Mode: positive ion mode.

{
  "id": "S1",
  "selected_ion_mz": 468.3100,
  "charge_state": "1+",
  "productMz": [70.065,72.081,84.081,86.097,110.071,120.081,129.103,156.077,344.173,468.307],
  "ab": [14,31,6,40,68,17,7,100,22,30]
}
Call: Fragments with one fitting formula: 156.077 C6H10N3O2+, 120.081 C8H10N+, 110.071 C5H8N3+, 86.097 C5H12N+, 84.081 C5H10N+, 72.081 C4H10N+, 70.065 C4H8N+. Observed at 3.5 min.

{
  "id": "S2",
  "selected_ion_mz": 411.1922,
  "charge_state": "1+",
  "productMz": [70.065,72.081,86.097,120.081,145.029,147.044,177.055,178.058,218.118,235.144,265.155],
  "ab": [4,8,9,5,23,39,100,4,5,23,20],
  "ann": ["C4H8N+","C4H10N+","C5H12N+","C8H10N+","C9H5O2+","C9H7O2+ coumaroyl acylium","C10H9O3+ feruloyl acylium","","C13H16NO2+ (piece *CCCCNC(=O)C=Cc1ccc(O)cc1)","C13H19N2O2+ (piece *NCCCCNC(=O)C=Cc1ccc(O)cc1)","C14H21N2O3+"]
}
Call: [M+H]+ of C23H26N2O5, probably COc1cc(C=CC(=O)NCCCCNC(=O)C=Cc2ccc(O)cc2)ccc1O. Likely class: Cinnamic acids and derivatives. Confidence 0.72. Observed at 3.6 min.
Ranked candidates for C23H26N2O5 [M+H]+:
COc1cc(C=CC(=O)NCCCCNC(=O)C=Cc2ccc(O)cc2)ccc1O, p=72%
Coumaroyl feruloylputrescine, COc1cc(C=CC(=O)N(CCCCN)C(=O)C=Cc2ccc(O)cc2)ccc1O, p=4%
none of these, p=24%

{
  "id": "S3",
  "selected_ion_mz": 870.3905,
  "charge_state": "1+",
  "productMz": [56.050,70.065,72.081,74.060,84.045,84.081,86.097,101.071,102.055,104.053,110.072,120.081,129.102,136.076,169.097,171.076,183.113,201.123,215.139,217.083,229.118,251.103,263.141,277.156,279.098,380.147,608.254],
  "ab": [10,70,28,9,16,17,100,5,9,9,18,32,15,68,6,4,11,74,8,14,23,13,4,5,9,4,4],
  "ann": ["C3H6N+","C4H8N+","C4H10N+","C3H8NO+","C4H6NO+","C5H10N+","C5H12N+","C4H9N2O+","C4H8NO2+","C4H10NS+","C5H8N3+","C8H10N+","","C8H10NO+","C8H13N2O2+","C7H11N2O3+","C9H15N2O2+","C9H17N2O3+","C10H19N2O3+","","C10H17N2O4+","C12H15N2O4+","","C15H21N2O3+","C13H15N2O5+","",""]
}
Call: Ion formula probably C38H60N7O14S+. Confidence 0.65. Observed at 3.5 min.

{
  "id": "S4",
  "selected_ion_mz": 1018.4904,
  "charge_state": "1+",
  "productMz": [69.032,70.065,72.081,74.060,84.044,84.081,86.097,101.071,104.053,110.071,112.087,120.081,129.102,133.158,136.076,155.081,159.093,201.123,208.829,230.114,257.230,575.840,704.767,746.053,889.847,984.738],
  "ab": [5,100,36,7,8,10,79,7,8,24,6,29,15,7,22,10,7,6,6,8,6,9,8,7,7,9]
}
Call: Fragments with one fitting formula: 136.076 C8H10NO+, 120.081 C8H10N+, 112.087 C5H10N3+, 110.071 C5H8N3+, 101.071 C4H9N2O+, 86.097 C5H12N+, 84.081 C5H10N+, 84.044 C4H6NO+, 74.060 C3H8NO+, 72.081 C4H10N+, 70.065 C4H8N+. Observed at 3.6 min.

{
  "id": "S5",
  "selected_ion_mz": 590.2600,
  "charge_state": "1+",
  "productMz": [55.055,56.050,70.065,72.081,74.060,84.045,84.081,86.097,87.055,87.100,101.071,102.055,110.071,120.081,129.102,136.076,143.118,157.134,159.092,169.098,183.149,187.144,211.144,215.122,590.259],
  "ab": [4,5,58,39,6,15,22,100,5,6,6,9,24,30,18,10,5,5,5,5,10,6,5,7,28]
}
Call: Fragments with one fitting formula: 136.076 C8H10NO+, 120.081 C8H10N+, 110.071 C5H8N3+, 102.055 C4H8NO2+, 101.071 C4H9N2O+, 87.055 C3H7N2O+, 86.097 C5H12N+, 84.081 C5H10N+, 84.045 C4H6NO+, 74.060 C3H8NO+, 72.081 C4H10N+, 70.065 C4H8N+, 56.050 C3H6N+. Observed at 3.6 min.

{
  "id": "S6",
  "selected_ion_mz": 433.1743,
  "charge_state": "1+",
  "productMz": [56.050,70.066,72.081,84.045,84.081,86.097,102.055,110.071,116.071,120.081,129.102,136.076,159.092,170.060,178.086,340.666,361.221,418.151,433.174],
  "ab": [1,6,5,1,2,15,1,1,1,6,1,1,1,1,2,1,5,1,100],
  "ann": ["C3H6N+","C4H8N+","C4H10N+","C4H6NO+","C5H10N+","C5H12N+","C4H8NO2+","","C5H10NO2+","C8H10N+","","C8H10NO+","C10H11N2+","C11H8NO+","C10H12NO2+","","","","C23H26N2NaO5+ precursor"]
}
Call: Ion formula probably C23H26N2NaO5+. Confidence 0.70. Observed at 3.6 min.

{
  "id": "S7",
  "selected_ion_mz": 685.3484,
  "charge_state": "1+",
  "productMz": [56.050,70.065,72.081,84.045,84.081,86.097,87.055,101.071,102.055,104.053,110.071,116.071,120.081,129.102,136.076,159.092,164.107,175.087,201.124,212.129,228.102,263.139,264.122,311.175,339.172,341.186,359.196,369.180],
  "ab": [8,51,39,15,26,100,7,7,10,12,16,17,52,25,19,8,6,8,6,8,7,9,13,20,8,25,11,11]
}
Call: Fragments with one fitting formula: 164.107 C10H14NO+, 159.092 C10H11N2+, 136.076 C8H10NO+, 120.081 C8H10N+, 116.071 C5H10NO2+, 110.071 C5H8N3+, 102.055 C4H8NO2+, 101.071 C4H9N2O+, 87.055 C3H7N2O+, 86.097 C5H12N+, 84.081 C5H10N+, 84.045 C4H6NO+, 72.081 C4H10N+, 70.065 C4H8N+, 56.050 C3H6N+. Observed at 3.5 min.

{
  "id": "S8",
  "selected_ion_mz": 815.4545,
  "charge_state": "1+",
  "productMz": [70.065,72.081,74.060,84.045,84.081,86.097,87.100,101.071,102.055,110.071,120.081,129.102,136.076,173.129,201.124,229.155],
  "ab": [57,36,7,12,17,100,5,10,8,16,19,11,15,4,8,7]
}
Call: Fragments with one fitting formula: 136.076 C8H10NO+, 120.081 C8H10N+, 110.071 C5H8N3+, 102.055 C4H8NO2+, 101.071 C4H9N2O+, 86.097 C5H12N+, 84.081 C5H10N+, 84.045 C4H6NO+, 74.060 C3H8NO+, 72.081 C4H10N+, 70.065 C4H8N+. Observed at 3.5 min.

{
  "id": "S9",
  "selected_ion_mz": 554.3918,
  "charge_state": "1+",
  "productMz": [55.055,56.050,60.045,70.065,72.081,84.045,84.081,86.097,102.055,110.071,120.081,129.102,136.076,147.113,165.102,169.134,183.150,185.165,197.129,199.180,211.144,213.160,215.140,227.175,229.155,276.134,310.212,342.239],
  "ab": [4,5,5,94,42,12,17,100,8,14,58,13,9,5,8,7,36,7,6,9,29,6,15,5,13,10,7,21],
  "ann": ["C4H7+","C3H6N+","C2H6NO+","C4H8N+","C4H10N+","C4H6NO+","C5H10N+","C5H12N+","C4H8NO2+","C5H8N3+","C8H10N+","","C8H10NO+","C6H15N2O2+","C9H13N2O+","C9H17N2O+","C10H19N2O+","C10H21N2O+","C10H17N2O2+","C11H23N2O+","C11H19N2O2+","C11H21N2O2+","C10H19N2O3+","C12H23N2O2+","C11H21N2O3+","C14H18N3O3+","C16H28N3O3+","C17H32N3O4+"]
}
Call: Likely formula C28H51N5O6 ([M+H]+, ion C28H52N5O6+). Confidence 0.79. Observed at 3.6 min.

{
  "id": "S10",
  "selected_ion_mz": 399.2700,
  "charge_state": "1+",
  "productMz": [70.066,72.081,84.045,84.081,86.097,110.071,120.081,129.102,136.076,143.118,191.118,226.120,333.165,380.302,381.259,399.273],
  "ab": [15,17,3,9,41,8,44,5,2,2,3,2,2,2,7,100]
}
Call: Neutral losses: H2O to 381.259. Fragments with one fitting formula: 136.076 C8H10NO+, 120.081 C8H10N+, 110.071 C5H8N3+, 86.097 C5H12N+, 84.081 C5H10N+, 84.045 C4H6NO+, 72.081 C4H10N+, 70.066 C4H8N+. Tentative formulas, best first: C18H35N6O4+ 0.33. Observed at 3.5 min.

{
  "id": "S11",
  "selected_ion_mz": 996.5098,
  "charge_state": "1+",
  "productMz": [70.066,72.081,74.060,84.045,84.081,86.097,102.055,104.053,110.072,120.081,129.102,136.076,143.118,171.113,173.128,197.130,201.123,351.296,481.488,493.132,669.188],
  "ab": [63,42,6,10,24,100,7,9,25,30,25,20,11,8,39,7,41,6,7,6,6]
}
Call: Fragments with one fitting formula: 171.113 C8H15N2O2+, 143.118 C7H15N2O+, 136.076 C8H10NO+, 120.081 C8H10N+, 102.055 C4H8NO2+, 86.097 C5H12N+, 84.081 C5H10N+, 84.045 C4H6NO+, 74.060 C3H8NO+, 72.081 C4H10N+, 70.066 C4H8N+. Observed at 3.6 min.

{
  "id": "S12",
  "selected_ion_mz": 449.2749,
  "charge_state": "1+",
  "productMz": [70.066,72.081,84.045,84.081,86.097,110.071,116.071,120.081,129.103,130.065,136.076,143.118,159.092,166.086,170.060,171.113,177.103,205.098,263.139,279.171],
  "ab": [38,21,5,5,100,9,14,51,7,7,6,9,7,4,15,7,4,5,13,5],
  "ann": ["C4H8N+","C4H10N+","C4H6NO+","C5H10N+","C5H12N+","C5H8N3+","C5H10NO2+","C8H10N+","","C9H8N+","C8H10NO+","C7H15N2O+","C10H11N2+","C9H12NO2+","C11H8NO+","C8H15N2O2+","C10H13N2O+","C11H13N2O2+","C14H19N2O3+","C15H23N2O3+"]
}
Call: Likely formula C23H36N4O5 ([M+H]+, ion C23H37N4O5+). Confidence 0.75. Observed at 3.5 min.

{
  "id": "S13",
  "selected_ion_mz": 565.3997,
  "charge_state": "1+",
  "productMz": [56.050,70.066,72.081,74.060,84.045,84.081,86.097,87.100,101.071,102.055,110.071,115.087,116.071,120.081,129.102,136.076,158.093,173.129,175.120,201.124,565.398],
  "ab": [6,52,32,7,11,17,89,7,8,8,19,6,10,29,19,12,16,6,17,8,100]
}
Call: Fragments with one fitting formula: 136.076 C8H10NO+, 120.081 C8H10N+, 116.071 C5H10NO2+, 115.087 C5H11N2O+, 110.071 C5H8N3+, 102.055 C4H8NO2+, 101.071 C4H9N2O+, 86.097 C5H12N+, 84.081 C5H10N+, 84.045 C4H6NO+, 74.060 C3H8NO+, 72.081 C4H10N+, 70.066 C4H8N+, 56.050 C3H6N+. Observed at 3.6 min.

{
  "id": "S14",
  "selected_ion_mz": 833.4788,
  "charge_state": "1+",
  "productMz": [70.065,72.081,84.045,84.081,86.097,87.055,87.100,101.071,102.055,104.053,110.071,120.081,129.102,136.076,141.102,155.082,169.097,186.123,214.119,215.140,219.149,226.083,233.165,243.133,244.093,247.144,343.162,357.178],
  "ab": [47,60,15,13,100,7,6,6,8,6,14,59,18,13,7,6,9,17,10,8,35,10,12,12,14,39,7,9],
  "ann": ["C4H8N+","C4H10N+","C4H6NO+","C5H10N+","C5H12N+","C3H7N2O+","","C4H9N2O+","C4H8NO2+","","C5H8N3+","C8H10N+","","C8H10NO+","C7H13N2O+","C7H11N2O2+","C8H13N2O2+","C8H16N3O2+","C9H16N3O3+","C10H19N2O3+","C13H19N2O+","","C14H21N2O+","C9H17N5O3+•","C9H14N3O5+","C14H19N2O2+","",""]
}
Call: Ion formula probably C40H65N8O11+. This scan alone may not settle the call. Confidence 0.86. Observed at 3.7 min.

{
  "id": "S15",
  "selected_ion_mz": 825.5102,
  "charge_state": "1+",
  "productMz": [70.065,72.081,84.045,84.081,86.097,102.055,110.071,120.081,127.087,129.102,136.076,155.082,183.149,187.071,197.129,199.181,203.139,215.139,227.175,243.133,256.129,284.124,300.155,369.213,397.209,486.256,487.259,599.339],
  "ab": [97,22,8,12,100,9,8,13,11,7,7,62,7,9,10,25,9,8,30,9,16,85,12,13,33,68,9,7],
  "ann": ["C4H8N+","C4H10N+","C4H6NO+","C5H10N+","C5H12N+","C4H8NO2+","C5H8N3+","C8H10N+","C6H11N2O+","","C8H10NO+","C7H11N2O2+","C10H19N2O+","C7H11N2O4+","C10H17N2O2+","C11H23N2O+","C9H19N2O3+","C10H19N2O3+","C12H23N2O2+","","C11H18N3O4+","C12H18N3O5+","C13H22N3O5+","","","C21H36N5O8+","","C27H47N6O9+"]
}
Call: Ion formula probably C39H69N8O11+. Confidence 0.77. Observed at 3.6 min.

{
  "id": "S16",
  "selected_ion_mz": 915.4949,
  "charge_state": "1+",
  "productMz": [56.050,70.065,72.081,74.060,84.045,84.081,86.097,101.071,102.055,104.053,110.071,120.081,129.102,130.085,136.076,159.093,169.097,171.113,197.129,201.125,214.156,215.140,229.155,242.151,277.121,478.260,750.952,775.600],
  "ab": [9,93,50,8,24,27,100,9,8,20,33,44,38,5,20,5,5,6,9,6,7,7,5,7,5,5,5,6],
  "ann": ["C3H6N+","C4H8N+","C4H10N+","C3H8NO+","C4H6NO+","C5H10N+","C5H12N+","C4H9N2O+","C4H8NO2+","","C5H8N3+","C8H10N+","","","C8H10NO+","C10H11N2+","C8H13N2O2+","C8H15N2O2+","C10H17N2O2+","","","C10H19N2O3+","C11H21N2O3+","","","","",""]
}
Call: Ion formula probably C48H67N8O10+. The call may need more than this one scan. Confidence 0.55. Observed at 3.6 min.

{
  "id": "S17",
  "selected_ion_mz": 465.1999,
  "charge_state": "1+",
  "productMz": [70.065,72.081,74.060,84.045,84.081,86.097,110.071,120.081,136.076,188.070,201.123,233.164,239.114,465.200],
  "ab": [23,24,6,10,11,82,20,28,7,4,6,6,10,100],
  "ann": ["C4H8N+","C4H10N+","C3H8NO+","C4H6NO+","C5H10N+","C5H12N+","","C8H10N+","C8H10NO+","C11H10NO2+","C9H17N2O3+","C14H21N2O+","","C24H30N2NaO6+ precursor"]
}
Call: Likely formula C24H30N2O6 ([M+Na]+, ion C24H30N2NaO6+). Another ion of the same compound would help confirm this. Confidence 0.79. Observed at 3.5 min.

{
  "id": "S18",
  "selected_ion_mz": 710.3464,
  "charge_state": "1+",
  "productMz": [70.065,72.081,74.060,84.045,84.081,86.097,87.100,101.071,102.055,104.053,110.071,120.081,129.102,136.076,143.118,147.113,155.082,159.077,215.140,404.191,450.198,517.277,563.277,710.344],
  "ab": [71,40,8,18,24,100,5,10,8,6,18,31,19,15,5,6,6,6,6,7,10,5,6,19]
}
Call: Fragments with one fitting formula: 159.077 C6H11N2O3+, 155.082 C7H11N2O2+, 147.113 C6H15N2O2+, 143.118 C7H15N2O+, 136.076 C8H10NO+, 120.081 C8H10N+, 110.071 C5H8N3+, 102.055 C4H8NO2+, 101.071 C4H9N2O+, 86.097 C5H12N+, 84.081 C5H10N+, 84.045 C4H6NO+, 74.060 C3H8NO+, 72.081 C4H10N+, 70.065 C4H8N+. Observed at 3.5 min.

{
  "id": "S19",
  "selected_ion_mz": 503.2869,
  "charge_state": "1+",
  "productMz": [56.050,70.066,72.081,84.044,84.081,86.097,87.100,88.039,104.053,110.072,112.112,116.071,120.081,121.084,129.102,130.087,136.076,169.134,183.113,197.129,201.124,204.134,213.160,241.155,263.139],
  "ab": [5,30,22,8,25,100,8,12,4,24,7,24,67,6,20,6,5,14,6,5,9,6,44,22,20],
  "ann": ["C3H6N+","C4H8N+","C4H10N+","C4H6NO+","C5H10N+","C5H12N+","","C3H6NO2+","","C5H8N3+","C7H14N+","C5H10NO2+","C8H10N+","","","C6H12NO2+","C8H10NO+","C9H17N2O+","C9H15N2O2+","C10H17N2O2+","C9H17N2O3+","C8H18N3O3+","C11H21N2O2+","C12H21N2O3+","C14H19N2O3+"]
}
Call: Ion formula probably C26H39N4O6+. Another ion of the same compound would help confirm this. Confidence 0.57. Observed at 3.6 min.

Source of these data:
Organism: Mus musculus
MS platform: Q Exactive
Method: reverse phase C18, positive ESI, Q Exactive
Extract: methanol-water (1:1)
Material: caecum
Study: ABX 3D Mouse Plates 1-16
